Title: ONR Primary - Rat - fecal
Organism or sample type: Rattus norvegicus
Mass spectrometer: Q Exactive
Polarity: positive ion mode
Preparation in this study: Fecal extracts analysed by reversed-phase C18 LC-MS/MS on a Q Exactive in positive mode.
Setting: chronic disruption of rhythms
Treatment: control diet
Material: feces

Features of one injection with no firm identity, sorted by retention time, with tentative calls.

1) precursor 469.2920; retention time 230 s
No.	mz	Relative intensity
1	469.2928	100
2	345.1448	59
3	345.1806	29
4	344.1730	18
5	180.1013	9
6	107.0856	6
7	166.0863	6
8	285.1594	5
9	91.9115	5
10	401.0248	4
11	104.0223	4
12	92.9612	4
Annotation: Composition C27H42NaO5+; not identified further. This ion alone may not settle the call. Some main peaks are unassigned, so the spectrum may be mixed.

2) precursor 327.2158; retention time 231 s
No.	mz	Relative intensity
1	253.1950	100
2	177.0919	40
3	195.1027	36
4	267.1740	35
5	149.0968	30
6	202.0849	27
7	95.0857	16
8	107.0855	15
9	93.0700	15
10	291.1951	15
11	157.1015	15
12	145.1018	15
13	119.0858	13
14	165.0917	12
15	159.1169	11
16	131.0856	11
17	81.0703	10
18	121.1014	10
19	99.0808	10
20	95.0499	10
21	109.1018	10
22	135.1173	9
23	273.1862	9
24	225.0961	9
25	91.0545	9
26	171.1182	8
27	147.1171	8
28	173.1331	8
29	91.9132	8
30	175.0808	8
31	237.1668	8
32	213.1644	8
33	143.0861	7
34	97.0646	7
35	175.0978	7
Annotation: Best ion formula, uncertain: C18H31O5+. This scan alone may not settle the call. Confidence 0.79.
Fragment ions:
- 81.0703: C6H9+
- 91.0545: C7H7+
- 93.0700: C7H9+
- 95.0499: C6H7O+
- 95.0857: C7H11+
- 97.0646: C6H9O+
- 99.0808: C6H11O+
- 107.0855: C8H11+
- 109.1018: C8H13+
- 119.0858: C9H11+
- 121.1014: C9H13+
- 131.0856: C10H11+
- 135.1173: C10H15+
- 143.0861: C11H11+
- 145.1018: C11H13+
- 147.1171: C11H15+
- 149.0968: C10H13O+
- 157.1015: C12H13+
- 159.1169: C12H15+
- 165.0917: C10H13O2+
- 173.1331: C13H17+
- 177.0919: C11H13O2+
- 195.1027: C11H15O3+
- 213.1644: C16H21+
- 273.1862: C18H25O2+
- 291.1951: C18H27O3+

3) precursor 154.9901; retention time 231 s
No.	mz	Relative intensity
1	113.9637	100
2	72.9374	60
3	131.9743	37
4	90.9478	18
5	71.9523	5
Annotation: Likely inorganic or metal-containing ion. Confidence 0.80.

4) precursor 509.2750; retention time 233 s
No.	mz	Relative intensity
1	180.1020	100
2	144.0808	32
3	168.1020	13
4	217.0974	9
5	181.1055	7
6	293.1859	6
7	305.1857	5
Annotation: Fragments with one fitting formula: 144.0808 C10H10N+. Formula candidates: C28H37N4O5+ 0.11. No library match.

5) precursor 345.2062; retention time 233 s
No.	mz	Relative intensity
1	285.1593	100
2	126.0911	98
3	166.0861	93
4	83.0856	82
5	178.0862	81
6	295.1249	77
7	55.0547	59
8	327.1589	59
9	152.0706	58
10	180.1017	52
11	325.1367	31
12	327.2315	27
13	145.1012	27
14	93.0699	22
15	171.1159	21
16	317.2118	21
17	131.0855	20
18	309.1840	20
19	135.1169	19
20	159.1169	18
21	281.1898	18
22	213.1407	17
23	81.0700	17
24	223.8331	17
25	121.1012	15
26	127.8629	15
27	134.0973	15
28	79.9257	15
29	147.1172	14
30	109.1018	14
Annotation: Composition C21H29O4+; not identified further. This scan alone may not settle the call.

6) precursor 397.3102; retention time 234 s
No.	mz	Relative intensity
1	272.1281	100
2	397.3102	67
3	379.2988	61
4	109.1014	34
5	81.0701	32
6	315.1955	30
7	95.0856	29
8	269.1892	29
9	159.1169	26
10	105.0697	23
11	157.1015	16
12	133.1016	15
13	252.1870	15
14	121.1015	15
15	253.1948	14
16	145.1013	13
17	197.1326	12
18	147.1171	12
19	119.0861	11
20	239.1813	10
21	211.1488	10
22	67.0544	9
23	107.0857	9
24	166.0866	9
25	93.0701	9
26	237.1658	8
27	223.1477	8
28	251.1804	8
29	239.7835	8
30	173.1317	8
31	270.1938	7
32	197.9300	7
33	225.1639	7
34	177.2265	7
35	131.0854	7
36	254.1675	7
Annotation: Composition C27H41O2+; not identified further. Confidence 1.00.
Fragment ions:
- 67.0544: C5H7+
- 81.0701: C6H9+
- 93.0701: C7H9+
- 95.0856: C7H11+
- 105.0697: C8H9+
- 107.0857: C8H11+
- 109.1014: C8H13+
- 119.0861: C9H11+
- 121.1015: C9H13+
- 131.0854: C10H11+
- 133.1016: C10H13+
- 145.1013: C11H13+
- 147.1171: C11H15+
- 157.1015: C12H13+
- 159.1169: C12H15+
- 173.1317: C13H17+
- 197.1326: C15H17+
- 211.1488: C16H19+
- 223.1477: C17H19+
- 225.1639: C17H21+
- 251.1804: C19H23+
- 252.1870: C19H24+•
- 253.1948: C19H25+
- 269.1892: C19H25O+
- 379.2988: C27H39O+
- 397.3102: precursor

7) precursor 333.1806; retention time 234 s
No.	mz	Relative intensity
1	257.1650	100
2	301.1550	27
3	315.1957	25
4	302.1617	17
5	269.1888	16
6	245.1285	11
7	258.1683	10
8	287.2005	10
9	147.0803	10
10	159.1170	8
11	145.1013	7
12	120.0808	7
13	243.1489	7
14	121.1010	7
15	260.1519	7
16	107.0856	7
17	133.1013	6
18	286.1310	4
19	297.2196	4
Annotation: C18H25N2O4+; most likely C18H24N2O4 as [M+H]+. No structure assigned. Confidence 0.73.
Fragment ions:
- 107.0856: C8H11+
- 120.0808: C8H10N+
- 121.1010: C9H13+
- 133.1013: C10H13+
- 145.1013: C11H13+
- 147.0803: C10H11O+
- 159.1170: C12H15+
- 243.1489: C15H19N2O+
- 245.1285: C14H17N2O2+
- 257.1650: C16H21N2O+
- 301.1550: C17H21N2O3+
- 302.1617: C17H22N2O3+•

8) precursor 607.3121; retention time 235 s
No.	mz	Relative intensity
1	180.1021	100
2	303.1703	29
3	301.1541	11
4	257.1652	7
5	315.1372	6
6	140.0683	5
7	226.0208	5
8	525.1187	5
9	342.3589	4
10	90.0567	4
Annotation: C33H43N4O7+; most likely C33H42N4O7 as [M+H]+. No structure assigned. Confidence 0.71.
Fragment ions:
- 180.1021: C10H14NO2+
- 257.1652: C16H21N2O+
- 301.1541: C17H21N2O3+
- 303.1703: C17H23N2O3+

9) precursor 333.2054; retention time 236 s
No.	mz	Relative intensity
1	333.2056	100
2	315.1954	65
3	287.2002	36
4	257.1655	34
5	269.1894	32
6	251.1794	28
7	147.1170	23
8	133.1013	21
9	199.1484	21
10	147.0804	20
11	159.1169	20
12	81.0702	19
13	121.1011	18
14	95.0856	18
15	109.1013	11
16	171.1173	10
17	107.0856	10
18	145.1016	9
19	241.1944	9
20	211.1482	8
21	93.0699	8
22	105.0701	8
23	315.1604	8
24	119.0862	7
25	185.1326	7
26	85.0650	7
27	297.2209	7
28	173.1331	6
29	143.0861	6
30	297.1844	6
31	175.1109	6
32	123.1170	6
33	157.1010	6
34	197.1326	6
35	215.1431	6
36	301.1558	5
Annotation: Tentatively CC(C)(O)c1ccc2c(c1)C(O)CC1C(C)(C(=O)O)CCCC21C (C20H28O4, [M+H]+). Confidence 0.55.
Fragment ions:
- 81.0702: C6H9+
- 85.0650: C5H9O+
- 93.0699: C7H9+
- 95.0856: C7H11+
- 105.0701: C8H9+
- 107.0856: C8H11+
- 109.1013: C8H13+
- 119.0862: C9H11+
- 121.1011: C9H13+
- 123.1170: C9H15+
- 133.1013: C10H13+
- 143.0861: C11H11+
- 145.1016: C11H13+
- 147.0804: C10H11O+
- 147.1170: C11H15+
- 157.1010: C12H13+
- 159.1169: C12H15+
- 171.1173: C13H15+
- 173.1331: C13H17+
- 175.1109: C12H15O+
- 185.1326: C14H17+
- 197.1326: C15H17+
- 199.1484: C15H19+
- 211.1482: C16H19+
- 215.1431: C15H19O+
- 241.1944: C18H25+
- 251.1794: C19H23+
- 269.1894: C19H25O+
- 287.2002: C19H27O2+
- 297.1844: C20H25O2+
- 315.1954: C20H27O3+
- 333.2056: precursor
Candidates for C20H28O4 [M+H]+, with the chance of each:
- CC(C)(O)c1ccc2c(c1)C(O)CC1C(C)(C(=O)O)CCCC21C 55%
- CC12CCC3C4(C)CCCC5(C)C(=O)OC(C54)C(O)C3(CC1=O)C2 6%
- CC1(C(=O)O)CCCC2(C)C3CCC4(O)CC3(C=C4C=O)CCC12 6%
- C=C1C(=O)C23CCC4C(C)(C(=O)O)CCCC4(C)C2C(O)CC1C3 5%
- C=C1C(=O)C23CCC4C(C)(C(=O)O)CCCC4(C)C2CCC1(O)C3 5%
- other 23%

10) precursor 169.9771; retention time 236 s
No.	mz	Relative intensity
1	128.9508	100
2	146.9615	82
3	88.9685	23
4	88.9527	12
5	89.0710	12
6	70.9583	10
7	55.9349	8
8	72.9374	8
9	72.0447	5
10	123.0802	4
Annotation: Likely inorganic or metal-containing ion. Confidence 0.80.

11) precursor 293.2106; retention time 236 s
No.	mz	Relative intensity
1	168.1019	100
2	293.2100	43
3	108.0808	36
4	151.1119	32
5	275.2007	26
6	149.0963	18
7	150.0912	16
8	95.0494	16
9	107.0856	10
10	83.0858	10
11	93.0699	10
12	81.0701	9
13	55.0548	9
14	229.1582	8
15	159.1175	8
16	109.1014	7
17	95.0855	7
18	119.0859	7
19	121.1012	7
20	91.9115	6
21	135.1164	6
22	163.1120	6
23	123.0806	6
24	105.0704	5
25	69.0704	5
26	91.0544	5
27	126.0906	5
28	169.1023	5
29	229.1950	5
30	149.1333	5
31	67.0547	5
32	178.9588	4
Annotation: Composition C18H29O3+; not identified further.

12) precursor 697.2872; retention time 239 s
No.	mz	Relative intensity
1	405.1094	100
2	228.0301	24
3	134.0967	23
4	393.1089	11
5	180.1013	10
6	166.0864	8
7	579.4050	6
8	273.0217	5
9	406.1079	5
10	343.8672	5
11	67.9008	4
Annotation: Fragments with one fitting formula: 134.0967 C9H12N+. Formula candidates: C38H41N4O9+ 0.08. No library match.

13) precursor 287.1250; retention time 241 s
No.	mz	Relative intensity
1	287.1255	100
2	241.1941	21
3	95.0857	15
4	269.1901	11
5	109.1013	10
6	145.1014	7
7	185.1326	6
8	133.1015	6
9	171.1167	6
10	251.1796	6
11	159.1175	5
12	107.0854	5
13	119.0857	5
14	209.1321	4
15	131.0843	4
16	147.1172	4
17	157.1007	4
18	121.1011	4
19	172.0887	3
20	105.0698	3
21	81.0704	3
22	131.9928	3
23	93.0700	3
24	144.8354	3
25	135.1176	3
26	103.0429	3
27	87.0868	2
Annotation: C15H20NaO4+; most likely C15H20O4 as [M+Na]+. No structure assigned. Confidence 0.72.
Fragment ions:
- 81.0704: C6H9+
- 93.0700: C7H9+
- 95.0857: C7H11+
- 105.0698: C8H9+
- 107.0854: C8H11+
- 109.1013: C8H13+
- 119.0857: C9H11+
- 121.1011: C9H13+
- 133.1015: C10H13+
- 135.1176: C10H15+
- 145.1014: C11H13+
- 147.1172: C11H15+
- 157.1007: C12H13+
- 159.1175: C12H15+
- 171.1167: C13H15+
- 172.0887: C12H12O+•
- 185.1326: C14H17+
- 287.1255: precursor

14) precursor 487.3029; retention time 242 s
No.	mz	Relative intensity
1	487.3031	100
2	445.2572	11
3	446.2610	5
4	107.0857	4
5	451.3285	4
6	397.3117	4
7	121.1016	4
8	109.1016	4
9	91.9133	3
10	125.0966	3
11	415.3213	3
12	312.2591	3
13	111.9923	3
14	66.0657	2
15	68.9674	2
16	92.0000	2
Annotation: Best ion formula, uncertain: C27H44NaO6+. Confidence 0.58.
Fragment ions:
- 107.0857: C8H11+
- 109.1016: C8H13+
- 121.1016: C9H13+
- 125.0966: C8H13O+
- 445.2572: C24H38NaO6+
- 487.3031: precursor

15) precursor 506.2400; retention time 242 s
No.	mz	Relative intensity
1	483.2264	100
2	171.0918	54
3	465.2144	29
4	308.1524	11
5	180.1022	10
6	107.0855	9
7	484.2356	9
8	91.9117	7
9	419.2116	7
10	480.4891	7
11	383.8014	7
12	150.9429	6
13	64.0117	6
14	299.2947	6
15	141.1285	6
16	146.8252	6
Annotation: Fragments with one fitting formula: 171.0918 C11H11N2+, 107.0855 C8H11+. No formula scored well. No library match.

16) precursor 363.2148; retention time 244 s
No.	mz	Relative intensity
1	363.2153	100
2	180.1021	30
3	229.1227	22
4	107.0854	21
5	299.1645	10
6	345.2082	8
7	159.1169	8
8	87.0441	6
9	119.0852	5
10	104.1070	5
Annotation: Best ion formula, uncertain: C21H31O5+. This scan alone may not settle the call. Confidence 0.52.
Fragment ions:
- 87.0441: C4H7O2+
- 107.0854: C8H11+
- 119.0852: C9H11+
- 159.1169: C12H15+
- 229.1227: C15H17O2+
- 299.1645: C19H23O3+
- 363.2153: precursor
Candidates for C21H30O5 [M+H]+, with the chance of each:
- Poststerone, CC(=O)C1CCC2(O)C3=CC(=O)C4CC(O)C(O)CC4(C)C3CCC12C 11%
- 5beta-Dihydroaldosterone, CC12CCC(=O)CC1CCC1C2C(O)CC2(C=O)C(C(=O)CO)CCC12 4%
- other 85%
